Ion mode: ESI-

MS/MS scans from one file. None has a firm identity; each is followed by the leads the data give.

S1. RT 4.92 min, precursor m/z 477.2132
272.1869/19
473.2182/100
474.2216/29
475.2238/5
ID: Composition C25H33O9-; not identified further. A better scan would help confirm this. Much of the strong signal is not assigned to this ion.

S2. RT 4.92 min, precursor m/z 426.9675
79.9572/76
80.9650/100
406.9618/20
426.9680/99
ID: Likely inorganic or metal-containing ion.

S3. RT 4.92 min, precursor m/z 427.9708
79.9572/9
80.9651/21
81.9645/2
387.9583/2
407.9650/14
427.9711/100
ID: Likely inorganic or metal-containing ion.

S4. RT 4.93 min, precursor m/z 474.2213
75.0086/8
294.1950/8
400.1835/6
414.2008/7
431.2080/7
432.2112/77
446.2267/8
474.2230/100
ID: Composition C26H33O8-; not identified further. The selected precursor is its M+1 isotope peak.

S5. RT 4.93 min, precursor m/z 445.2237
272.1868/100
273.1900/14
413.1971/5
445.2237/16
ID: Composition C25H33O7-; not identified further. A better scan would help confirm this. Much of the strong signal is not assigned to this ion.

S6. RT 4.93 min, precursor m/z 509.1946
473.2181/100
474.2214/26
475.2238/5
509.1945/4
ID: Ion formula probably C26H34ClO8-.
Peaks: 473.2181 C26H33O8- (HCl lost) | 509.1945 C26H34ClO8- (precursor)

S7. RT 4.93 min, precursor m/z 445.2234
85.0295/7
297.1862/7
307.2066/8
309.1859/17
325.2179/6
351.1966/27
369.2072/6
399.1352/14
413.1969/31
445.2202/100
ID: Tentative formulas, best first: C25H33O7- (90% of fragment height). Top candidate: [M-H]- of C25H34O7. Assuming C25H33O7-: fragments: 413.1969 C24H29O6-, 369.2072 C23H29O4-, 351.1966 C23H27O3-, 325.2179 C22H29O2-, 309.1859 C21H25O2-, 307.2066 C22H27O-, 297.1862 C20H25O2-, 85.0295 C4H5O2-. Losses from the precursor: CH4O to 413.1969.

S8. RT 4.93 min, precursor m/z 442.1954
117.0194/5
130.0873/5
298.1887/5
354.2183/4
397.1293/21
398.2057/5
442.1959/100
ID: Composition C25H29O7-; not identified further. The selected precursor is its M+1 isotope peak.

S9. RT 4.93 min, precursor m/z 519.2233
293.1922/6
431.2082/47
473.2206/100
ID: Composition C27H35O10-; not identified further.

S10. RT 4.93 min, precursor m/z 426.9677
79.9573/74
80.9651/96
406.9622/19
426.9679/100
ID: Likely inorganic or metal-containing ion.

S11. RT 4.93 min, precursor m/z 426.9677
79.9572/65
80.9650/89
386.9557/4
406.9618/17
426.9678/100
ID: Likely inorganic or metal-containing ion.

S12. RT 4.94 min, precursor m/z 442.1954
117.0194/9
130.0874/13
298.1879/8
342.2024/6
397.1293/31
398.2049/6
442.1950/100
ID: Composition C25H29O7-; not identified further. The selected precursor is its M+1 isotope peak.

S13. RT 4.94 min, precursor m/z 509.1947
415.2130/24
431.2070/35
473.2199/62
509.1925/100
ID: Composition C26H34ClO8-; not identified further.

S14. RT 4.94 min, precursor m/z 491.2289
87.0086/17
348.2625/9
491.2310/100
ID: Composition C26H35O9-; not identified further. A better scan would help confirm this.
Peaks: 87.0086 C3H3O3- | 491.2310 C26H35O9- (precursor)

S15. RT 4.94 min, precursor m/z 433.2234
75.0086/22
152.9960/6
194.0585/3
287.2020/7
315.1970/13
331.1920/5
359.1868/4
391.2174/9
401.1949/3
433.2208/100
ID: Ion formula probably C24H33O7-.
Peaks: 75.0086 C2H3O3- | 194.0585 C10H10O4-• | 287.2020 C19H27O2- (C5H6O5 lost) | 315.1970 C20H27O3- (C4H6O4 lost) | 331.1920 C20H27O4- (C4H6O3 lost) | 359.1868 C21H27O5- (C3H6O2 lost) | 433.2208 C24H33O7- (precursor)

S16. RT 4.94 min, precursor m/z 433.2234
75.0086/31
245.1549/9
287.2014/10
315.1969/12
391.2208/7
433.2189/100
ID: Tentative formulas, best first: C24H33O7- (85% of fragment height). Top candidate: [M-H]- of C24H34O7. Assuming C24H33O7-: fragments: 315.1969 C20H27O3-, 287.2014 C19H27O2-, 245.1549 C16H21O2-, 75.0086 C2H3O3-.

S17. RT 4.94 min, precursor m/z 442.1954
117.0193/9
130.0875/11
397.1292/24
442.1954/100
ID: Composition C25H29O7-; not identified further. The selected precursor is its M+1 isotope peak.

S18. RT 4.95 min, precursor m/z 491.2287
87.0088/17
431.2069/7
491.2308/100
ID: Composition C26H35O9-; not identified further. A better scan would help confirm this.
Peaks: 87.0088 C3H3O3- | 431.2069 C24H31O7- (C2H4O2 lost) | 491.2308 C26H35O9- (precursor)

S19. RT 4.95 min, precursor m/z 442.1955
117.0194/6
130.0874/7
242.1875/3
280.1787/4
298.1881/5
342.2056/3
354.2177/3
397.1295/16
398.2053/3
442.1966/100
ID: Composition C25H29O7-; not identified further. The selected precursor is its M+1 isotope peak.

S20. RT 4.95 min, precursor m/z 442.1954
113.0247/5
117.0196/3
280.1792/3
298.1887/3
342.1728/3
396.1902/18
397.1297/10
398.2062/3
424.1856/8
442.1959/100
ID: Composition C25H29O7-; not identified further. The selected precursor is its M+1 isotope peak.

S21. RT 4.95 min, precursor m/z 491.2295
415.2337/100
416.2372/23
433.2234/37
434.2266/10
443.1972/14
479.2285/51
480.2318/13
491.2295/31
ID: Ion formula probably C26H35O9-. Another ion of the same compound would help confirm this.

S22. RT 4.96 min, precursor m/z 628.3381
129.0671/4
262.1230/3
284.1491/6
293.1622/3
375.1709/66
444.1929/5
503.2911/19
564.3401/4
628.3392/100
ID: Tentative formulas, best first: C29H50N5O8S- (100% of fragment height). Low-mass fragments fit 129.0671 C5H9N2O2-.

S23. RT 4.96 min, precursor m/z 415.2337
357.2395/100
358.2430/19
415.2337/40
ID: Composition C21H35O8-; not identified further. A better scan would help confirm this. Much of the strong signal is not assigned to this ion.

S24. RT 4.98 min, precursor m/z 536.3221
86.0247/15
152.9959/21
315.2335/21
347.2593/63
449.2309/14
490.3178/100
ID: Composition C29H46NO8-; not identified further. A better scan would help confirm this.
Peaks: 86.0247 C3H4NO2- | 315.2335 C21H31O2- | 347.2593 C22H35O3- (C7H11NO5 lost) | 490.3178 C28H44NO6- (CH2O2 lost)

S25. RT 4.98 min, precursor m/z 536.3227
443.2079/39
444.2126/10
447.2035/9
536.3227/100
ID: Composition C29H46NO8-; not identified further. A better scan would help confirm this.

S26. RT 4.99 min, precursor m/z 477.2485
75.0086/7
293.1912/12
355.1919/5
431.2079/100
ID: Tentative formulas, best first: C26H37O8- (94% of fragment height). Top candidate: [M-H]- of C26H38O8. Assuming C26H37O8-: peaks explained: 431.2079 C24H31O7-, 355.1919 C22H27O4-, 293.1912 C21H25O-, 75.0086 C2H3O3-. Losses from the precursor: C2H6O to 431.2079.

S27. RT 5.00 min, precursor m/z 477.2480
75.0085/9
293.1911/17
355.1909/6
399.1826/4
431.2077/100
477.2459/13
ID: Tentative formulas, best first: C26H37O8- (85% of fragment height). Low-mass fragments fit 75.0085 C2H3O3-.

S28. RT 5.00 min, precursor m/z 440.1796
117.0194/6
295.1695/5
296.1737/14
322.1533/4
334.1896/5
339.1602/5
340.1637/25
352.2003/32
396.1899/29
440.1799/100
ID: Composition C25H27O7-; not identified further. The selected precursor is its M+1 isotope peak.

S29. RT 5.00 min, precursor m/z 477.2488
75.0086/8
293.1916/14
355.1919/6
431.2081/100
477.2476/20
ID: Tentative formulas, best first: C26H37O8- (94% of fragment height). Top candidate: [M-H]- of C26H38O8. Assuming C26H37O8-: assigned ions: 431.2081 C24H31O7-, 355.1919 C22H27O4-, 293.1916 C21H25O-, 75.0086 C2H3O3-. Losses from the precursor: C2H6O to 431.2081.

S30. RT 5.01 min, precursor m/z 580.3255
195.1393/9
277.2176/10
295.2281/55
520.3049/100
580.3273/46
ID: A weak lead: LPC 18:2;O, C26H50NO8P, [M+HCOO]-.
Peaks: 195.1393 C12H19O2- | 277.2176 C18H29O2- | 295.2281 C18H31O3- | 520.3049 C25H47NO8P- (C2H4O2 lost) | 580.3273 C27H51NO10P- (precursor)

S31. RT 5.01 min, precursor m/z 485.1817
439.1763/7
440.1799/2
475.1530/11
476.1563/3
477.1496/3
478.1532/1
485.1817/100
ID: Composition C26H29O9-; not identified further. A better scan would help confirm this.

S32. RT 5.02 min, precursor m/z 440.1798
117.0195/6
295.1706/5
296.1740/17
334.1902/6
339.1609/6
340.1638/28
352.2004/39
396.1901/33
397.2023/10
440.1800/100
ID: Composition C25H27O7-; not identified further. The selected precursor is its M+1 isotope peak.

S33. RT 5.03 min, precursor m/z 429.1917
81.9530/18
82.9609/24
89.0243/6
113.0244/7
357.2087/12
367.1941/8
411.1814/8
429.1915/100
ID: Ion formula probably C24H29O7-.

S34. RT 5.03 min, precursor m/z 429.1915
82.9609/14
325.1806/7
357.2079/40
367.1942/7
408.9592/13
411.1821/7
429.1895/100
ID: C24H29O7-; most likely C24H30O7 as [M-H]-. No structure assigned. A better scan would help confirm this.
Peaks: 325.1806 C21H25O3- (C3H4O4 lost) | 357.2079 C22H29O4- (C2O3 lost) | 411.1821 C24H27O6- (H2O lost) | 429.1895 C24H29O7- (precursor)
